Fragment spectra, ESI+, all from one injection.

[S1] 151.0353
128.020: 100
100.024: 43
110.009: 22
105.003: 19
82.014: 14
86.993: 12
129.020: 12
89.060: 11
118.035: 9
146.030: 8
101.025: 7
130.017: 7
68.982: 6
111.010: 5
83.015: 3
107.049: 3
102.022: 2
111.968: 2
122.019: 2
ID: Probably not a sample metabolite as such: magnesium adduct ion, MgC5H7N2O2+. Retention time: 0.1 min.

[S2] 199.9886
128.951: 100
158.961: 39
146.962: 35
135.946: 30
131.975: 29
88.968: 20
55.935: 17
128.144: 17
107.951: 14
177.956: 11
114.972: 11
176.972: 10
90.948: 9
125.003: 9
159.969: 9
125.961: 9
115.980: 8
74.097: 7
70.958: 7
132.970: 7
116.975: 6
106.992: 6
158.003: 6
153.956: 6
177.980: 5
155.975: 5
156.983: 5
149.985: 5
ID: Likely inorganic or metal-containing ion. Retention time: 0.1 min.

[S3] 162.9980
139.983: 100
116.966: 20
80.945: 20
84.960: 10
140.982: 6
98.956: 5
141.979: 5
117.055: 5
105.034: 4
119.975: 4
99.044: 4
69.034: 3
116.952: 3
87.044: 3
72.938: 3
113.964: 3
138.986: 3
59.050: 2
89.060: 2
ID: Likely inorganic or metal-containing ion. Retention time: 0.1 min.

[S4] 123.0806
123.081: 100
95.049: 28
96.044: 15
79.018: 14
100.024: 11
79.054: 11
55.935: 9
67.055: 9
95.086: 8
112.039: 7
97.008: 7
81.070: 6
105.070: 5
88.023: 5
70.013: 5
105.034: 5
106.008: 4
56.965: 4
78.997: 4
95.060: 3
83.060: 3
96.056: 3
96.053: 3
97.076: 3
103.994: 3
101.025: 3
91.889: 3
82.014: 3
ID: Likely formula C8H10O ([M+H]+, ion C8H11O+). Retention time: 0.1 min.

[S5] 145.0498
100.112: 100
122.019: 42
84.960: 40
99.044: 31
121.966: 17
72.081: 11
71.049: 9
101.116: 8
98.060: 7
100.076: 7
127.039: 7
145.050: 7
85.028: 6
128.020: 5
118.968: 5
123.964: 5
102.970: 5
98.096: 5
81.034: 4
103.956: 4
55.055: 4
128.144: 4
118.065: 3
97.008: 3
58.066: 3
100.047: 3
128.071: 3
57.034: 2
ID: Ion formula C6H9O4+; adduct and structure open. Some main peaks are unassigned, so the spectrum may be mixed. Retention time: 0.1 min.

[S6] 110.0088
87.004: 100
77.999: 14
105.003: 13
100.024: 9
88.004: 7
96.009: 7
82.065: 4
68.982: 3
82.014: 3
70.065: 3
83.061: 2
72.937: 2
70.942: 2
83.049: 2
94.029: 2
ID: Probably not a sample metabolite as such: magnesium adduct ion, MgC3H4NO2+. Retention time: 0.1 min.

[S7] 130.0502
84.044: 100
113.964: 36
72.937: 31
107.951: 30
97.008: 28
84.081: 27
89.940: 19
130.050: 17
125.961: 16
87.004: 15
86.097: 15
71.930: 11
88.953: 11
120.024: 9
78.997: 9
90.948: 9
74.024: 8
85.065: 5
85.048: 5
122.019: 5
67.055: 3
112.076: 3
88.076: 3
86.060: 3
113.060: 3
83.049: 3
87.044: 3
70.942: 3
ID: Likely formula C5H7NO3 ([M+H]+, ion C5H8NO3+). Some main peaks are unassigned, so the spectrum may be mixed. Retention time: 0.1 min.

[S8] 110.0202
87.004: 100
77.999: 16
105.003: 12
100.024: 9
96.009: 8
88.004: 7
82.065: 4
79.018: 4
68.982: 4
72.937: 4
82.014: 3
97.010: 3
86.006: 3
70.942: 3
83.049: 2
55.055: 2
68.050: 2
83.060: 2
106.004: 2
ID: Probably not a sample metabolite as such: magnesium adduct ion, MgC2H4N3O+. Retention time: 0.2 min.

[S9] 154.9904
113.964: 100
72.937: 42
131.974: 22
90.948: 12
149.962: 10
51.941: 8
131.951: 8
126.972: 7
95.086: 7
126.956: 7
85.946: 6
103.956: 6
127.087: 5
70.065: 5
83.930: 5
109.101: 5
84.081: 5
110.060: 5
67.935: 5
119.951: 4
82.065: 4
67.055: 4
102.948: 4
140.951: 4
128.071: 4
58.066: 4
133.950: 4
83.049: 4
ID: Likely inorganic or metal-containing ion. Retention time: 0.2 min.

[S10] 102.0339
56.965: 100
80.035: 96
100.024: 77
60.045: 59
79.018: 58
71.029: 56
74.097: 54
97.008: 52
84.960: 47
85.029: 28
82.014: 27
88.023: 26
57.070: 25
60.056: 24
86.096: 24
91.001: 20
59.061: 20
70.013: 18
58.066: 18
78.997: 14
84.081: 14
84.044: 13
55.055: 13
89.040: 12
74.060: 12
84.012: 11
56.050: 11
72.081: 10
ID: Unassigned. Retention time: 0.2 min.

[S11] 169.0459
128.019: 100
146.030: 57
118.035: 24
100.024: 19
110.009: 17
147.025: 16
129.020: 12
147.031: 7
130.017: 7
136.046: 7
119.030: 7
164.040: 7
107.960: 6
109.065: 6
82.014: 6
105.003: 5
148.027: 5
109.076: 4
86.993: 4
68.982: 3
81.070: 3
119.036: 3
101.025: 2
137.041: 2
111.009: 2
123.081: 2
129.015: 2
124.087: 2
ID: Probably not a sample metabolite as such: magnesium adduct ion, MgC5H9N2O3+. This scan alone may not settle the call. Retention time: 0.2 min.

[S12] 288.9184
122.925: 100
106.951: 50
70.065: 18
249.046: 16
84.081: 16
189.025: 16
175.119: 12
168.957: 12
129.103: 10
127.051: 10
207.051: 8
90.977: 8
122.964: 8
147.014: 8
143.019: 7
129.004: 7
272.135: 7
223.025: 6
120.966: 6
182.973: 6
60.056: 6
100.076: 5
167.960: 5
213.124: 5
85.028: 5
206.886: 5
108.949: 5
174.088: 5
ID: Likely inorganic or metal-containing ion. This scan alone may not settle the call. Retention time: 0.2 min.

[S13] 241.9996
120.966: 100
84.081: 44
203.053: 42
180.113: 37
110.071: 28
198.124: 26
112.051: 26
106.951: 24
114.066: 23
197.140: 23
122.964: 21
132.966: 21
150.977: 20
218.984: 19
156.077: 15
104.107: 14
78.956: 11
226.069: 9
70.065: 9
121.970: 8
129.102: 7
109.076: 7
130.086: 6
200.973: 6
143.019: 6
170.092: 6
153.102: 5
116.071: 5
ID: Likely inorganic or metal-containing ion. This scan alone may not settle the call. Retention time: 0.2 min.

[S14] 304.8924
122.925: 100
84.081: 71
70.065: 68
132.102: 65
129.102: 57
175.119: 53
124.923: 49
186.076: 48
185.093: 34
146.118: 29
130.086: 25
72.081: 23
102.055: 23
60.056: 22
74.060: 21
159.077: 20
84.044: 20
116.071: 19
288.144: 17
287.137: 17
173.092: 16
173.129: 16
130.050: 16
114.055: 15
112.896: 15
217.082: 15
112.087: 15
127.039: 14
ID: Likely inorganic or metal-containing ion. This scan alone may not settle the call. Retention time: 0.2 min.

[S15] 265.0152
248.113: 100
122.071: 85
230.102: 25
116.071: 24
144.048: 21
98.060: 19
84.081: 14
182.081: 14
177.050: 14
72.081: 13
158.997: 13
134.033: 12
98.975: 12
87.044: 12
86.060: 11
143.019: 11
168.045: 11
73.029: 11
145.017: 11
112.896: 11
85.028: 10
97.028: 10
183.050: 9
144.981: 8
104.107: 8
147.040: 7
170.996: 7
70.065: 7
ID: Probably not a sample metabolite as such: calcium adduct ion, CaC12H10O3Na+. This scan alone may not settle the call. Retention time: 0.3 min.

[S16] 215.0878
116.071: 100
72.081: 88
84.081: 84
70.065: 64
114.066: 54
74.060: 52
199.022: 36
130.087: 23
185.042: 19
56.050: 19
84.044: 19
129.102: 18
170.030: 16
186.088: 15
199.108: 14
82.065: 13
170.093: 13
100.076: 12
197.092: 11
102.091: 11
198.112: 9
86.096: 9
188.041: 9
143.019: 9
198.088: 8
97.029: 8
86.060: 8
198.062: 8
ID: Losses from the precursor: C2H7N to 170.030. Fragments with one fitting formula: 114.066 C4H8N3O+. Retention time: 0.3 min.

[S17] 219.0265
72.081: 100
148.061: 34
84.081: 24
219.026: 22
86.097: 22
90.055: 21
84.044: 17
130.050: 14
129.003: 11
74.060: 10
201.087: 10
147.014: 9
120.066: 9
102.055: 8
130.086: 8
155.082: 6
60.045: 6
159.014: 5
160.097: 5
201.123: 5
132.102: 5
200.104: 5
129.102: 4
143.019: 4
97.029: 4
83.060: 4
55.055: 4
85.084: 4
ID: Fragments with one fitting formula: 130.050 C5H8NO3+, 102.055 C4H8NO2+, 90.055 C3H8NO2+, 84.044 C4H6NO+, 74.060 C3H8NO+, 60.045 C2H6NO+. Commonly read as 84.044 (glutamate or glutamine fragment), though other structures fit. Retention time: 0.3 min.

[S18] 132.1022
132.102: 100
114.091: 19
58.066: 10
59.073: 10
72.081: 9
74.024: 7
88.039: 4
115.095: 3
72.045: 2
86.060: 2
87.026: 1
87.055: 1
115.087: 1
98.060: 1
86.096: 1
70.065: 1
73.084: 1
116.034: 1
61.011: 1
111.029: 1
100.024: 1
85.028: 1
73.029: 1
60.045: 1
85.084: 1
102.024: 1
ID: Likely formula C6H13NO2 ([M+H]+, ion C6H14NO2+). Retention time: 0.3 min.
Peak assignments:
m/z 58.066 C3H8N+ (C3H6O2 lost)
m/z 70.065 C4H8N+ (C2H6O2 lost)
m/z 72.045 C3H6NO+ (C3H8O lost)
m/z 72.081 C4H10N+ (C2H4O2 lost)
m/z 74.024 C2H4NO2+ (C4H10 lost)
m/z 86.060 C4H8NO+ (C2H6O lost)
m/z 86.096 C5H12N+ (CH2O2 lost)
m/z 88.039 C3H6NO2+ (C3H8 lost)
m/z 98.060 C5H8NO+ (CH6O lost)
m/z 114.091 C6H12NO+ (H2O lost)
m/z 132.102 C6H14NO2+ (precursor)

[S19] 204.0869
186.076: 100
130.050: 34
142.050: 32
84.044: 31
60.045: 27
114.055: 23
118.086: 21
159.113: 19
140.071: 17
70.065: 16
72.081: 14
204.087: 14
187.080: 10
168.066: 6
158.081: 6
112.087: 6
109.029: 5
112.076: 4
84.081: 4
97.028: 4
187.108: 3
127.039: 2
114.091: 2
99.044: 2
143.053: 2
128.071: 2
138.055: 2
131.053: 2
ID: Likely formula C8H13NO5 ([M+H]+, ion C8H14NO5+). Retention time: 0.3 min.
Peak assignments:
m/z 60.045 C2H6NO+
m/z 70.065 C4H8N+
m/z 72.081 C4H10N+
m/z 84.044 C4H6NO+
m/z 109.029 C6H5O2+ (C2H9NO3 lost)
m/z 114.055 C5H8NO2+ (C3H6O3 lost)
m/z 118.086 C5H12NO2+ (C3H2O3 lost)
m/z 130.050 C5H8NO3+ (C3H6O2 lost)
m/z 140.071 C7H10NO2+ (CH2O2 + H2O lost)
m/z 142.050 C6H8NO3+ (C2H6O2 lost)
m/z 158.081 C7H12NO3+ (CH2O2 lost)
m/z 168.066 C8H10NO3+ (2 H2O lost)
m/z 186.076 C8H12NO4+ (H2O lost)
m/z 204.087 C8H14NO5+ (precursor)

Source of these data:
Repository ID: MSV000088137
